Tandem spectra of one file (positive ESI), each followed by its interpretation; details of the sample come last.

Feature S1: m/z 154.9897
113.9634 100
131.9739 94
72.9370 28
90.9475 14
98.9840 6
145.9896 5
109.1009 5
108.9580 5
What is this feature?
Likely inorganic or metal-containing ion. (p = 0.80). Observed at 2.5 min.

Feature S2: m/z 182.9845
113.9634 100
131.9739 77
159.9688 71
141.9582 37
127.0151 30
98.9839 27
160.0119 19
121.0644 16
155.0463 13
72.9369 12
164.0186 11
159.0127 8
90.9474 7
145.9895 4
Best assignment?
Likely iron adduct ion: FeC5H7N2O2+. (p = 0.93). Observed at 2.5 min.

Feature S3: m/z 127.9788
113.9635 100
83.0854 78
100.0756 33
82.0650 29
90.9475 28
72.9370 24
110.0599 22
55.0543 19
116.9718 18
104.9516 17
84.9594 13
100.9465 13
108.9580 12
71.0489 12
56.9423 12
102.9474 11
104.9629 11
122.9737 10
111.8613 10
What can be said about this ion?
Likely iron adduct ion: FeC3H6NO+. (p = 0.97). Observed at 2.5 min.

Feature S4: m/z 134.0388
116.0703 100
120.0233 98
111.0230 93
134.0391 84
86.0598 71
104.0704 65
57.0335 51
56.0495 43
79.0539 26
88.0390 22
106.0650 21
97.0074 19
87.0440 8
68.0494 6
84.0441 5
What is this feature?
Low-mass fragments fit 87.0440 C4H7O2+, 57.0335 C3H5O+, 56.0495 C3H6N+. Observed at 2.5 min.

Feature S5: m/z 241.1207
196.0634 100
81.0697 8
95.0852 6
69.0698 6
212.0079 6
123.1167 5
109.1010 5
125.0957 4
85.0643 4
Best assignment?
Best ion formula, uncertain: C16H17O2+. A better scan would help confirm this. Some main peaks are unassigned, so the spectrum may be mixed. Observed at 2.6 min.

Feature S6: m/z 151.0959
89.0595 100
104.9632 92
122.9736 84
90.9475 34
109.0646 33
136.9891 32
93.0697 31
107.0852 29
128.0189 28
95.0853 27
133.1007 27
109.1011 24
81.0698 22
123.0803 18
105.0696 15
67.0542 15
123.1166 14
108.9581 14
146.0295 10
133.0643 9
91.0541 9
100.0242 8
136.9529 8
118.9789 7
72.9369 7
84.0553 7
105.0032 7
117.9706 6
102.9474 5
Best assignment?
Ion C6H15O4+, likely [M+H]+ of C6H14O4; structure open. Some main peaks are unassigned, so the spectrum may be mixed. Observed at 2.6 min.

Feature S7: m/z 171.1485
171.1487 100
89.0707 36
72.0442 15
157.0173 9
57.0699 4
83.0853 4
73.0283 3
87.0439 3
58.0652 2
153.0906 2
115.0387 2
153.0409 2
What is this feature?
[M+H]+ of C9H18N2O; a weak lead is 3-Cyclohexyl-1,1-dimethylurea, CN(C)C(=O)NC1CCCCC1 or something close to it. (p = 0.57). Observed at 2.6 min.
Possible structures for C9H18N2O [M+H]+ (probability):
- 3-Cyclohexyl-1,1-dimethylurea, CN(C)C(=O)NC1CCCCC1 0.29
- other 0.71
Peaks:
- 171.1487 C9H19N2O+ precursor
- 89.0707 C3H9N2O+
- 83.0853 C6H11+
- 72.0442 C3H6NO+
- 58.0652 C3H8N+
- 57.0699 C4H9+

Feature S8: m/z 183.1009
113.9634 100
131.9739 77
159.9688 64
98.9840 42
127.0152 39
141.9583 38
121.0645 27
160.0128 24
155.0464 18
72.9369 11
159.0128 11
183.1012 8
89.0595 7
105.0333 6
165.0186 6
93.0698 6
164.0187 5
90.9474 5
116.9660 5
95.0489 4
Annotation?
Composition C10H15O3+; not identified further. A better scan would help confirm this. Some main peaks are unassigned, so the spectrum may be mixed. Observed at 2.6 min.

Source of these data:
MS platform: Q Exactive HF
Run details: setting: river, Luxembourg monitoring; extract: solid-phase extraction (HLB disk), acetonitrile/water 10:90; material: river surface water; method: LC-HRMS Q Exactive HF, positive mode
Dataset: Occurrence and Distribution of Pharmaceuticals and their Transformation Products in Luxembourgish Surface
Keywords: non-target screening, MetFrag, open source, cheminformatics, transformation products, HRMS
